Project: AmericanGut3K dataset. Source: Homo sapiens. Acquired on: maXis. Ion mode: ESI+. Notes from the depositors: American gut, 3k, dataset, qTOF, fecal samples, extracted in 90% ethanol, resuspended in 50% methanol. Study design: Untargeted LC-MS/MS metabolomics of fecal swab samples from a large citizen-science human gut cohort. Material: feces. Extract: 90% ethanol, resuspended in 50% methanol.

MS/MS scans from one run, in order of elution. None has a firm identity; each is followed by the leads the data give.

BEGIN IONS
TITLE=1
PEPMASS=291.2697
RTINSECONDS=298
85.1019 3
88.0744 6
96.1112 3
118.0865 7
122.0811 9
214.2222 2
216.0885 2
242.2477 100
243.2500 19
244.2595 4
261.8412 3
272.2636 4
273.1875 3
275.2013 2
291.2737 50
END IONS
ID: Unassigned.

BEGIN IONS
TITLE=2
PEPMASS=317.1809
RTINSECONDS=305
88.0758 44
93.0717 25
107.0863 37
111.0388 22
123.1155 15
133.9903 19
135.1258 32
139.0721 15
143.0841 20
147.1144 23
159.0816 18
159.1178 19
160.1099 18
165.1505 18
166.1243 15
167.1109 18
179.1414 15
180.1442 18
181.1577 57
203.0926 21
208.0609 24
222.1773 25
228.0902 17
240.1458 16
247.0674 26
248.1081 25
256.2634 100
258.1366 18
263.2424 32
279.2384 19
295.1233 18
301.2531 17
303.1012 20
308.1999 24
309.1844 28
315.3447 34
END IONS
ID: By mass alone: 107.0863 C8H11+, 88.0758 C4H10NO+.

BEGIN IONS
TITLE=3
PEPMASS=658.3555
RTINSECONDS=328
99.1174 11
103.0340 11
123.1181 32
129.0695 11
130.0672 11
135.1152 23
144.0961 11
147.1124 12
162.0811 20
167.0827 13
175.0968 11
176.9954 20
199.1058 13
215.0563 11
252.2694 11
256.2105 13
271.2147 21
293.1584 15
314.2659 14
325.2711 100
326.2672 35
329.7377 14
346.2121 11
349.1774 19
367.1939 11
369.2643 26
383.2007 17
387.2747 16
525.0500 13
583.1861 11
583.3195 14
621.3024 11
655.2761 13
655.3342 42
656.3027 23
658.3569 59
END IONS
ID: By mass alone: 147.1124 C6H15N2O2+, 129.0695 C10H9+, 99.1174 C7H15+.

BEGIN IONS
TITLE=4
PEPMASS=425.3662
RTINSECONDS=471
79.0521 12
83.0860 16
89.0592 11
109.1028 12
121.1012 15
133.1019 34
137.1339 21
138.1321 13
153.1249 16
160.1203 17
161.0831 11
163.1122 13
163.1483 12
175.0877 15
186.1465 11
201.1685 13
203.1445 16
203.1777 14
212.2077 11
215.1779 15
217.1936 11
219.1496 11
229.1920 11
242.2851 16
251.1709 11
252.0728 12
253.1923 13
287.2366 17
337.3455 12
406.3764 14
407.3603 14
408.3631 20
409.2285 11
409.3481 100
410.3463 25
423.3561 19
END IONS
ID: By mass alone: 163.1483 C12H19+, 163.1122 C11H15O+, 133.1019 C10H13+, 121.1012 C9H13+, 89.0592 C4H9O2+, 83.0860 C6H11+.

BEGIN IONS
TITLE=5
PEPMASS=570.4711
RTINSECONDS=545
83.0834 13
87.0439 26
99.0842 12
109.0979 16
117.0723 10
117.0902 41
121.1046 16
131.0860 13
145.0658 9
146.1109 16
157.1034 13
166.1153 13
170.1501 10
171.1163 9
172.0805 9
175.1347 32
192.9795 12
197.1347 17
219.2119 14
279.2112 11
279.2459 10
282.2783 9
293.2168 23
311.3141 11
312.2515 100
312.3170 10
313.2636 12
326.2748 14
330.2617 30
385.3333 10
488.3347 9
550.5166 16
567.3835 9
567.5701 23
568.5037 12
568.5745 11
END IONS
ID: By mass alone: 171.1163 C13H15+, 131.0860 C10H11+, 87.0439 C4H7O2+.

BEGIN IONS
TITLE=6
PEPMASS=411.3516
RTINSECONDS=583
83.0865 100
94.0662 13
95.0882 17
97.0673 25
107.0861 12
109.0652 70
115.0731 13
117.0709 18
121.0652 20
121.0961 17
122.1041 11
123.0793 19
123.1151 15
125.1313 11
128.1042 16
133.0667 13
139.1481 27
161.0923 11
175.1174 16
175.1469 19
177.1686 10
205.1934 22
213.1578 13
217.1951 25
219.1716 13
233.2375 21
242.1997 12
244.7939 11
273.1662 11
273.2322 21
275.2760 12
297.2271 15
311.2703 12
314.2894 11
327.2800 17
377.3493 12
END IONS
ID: By mass alone: 161.0923 C6H13N2O3+, 139.1481 C10H19+, 121.0652 C8H9O+, 109.0652 C7H9O+, 107.0861 C8H11+.
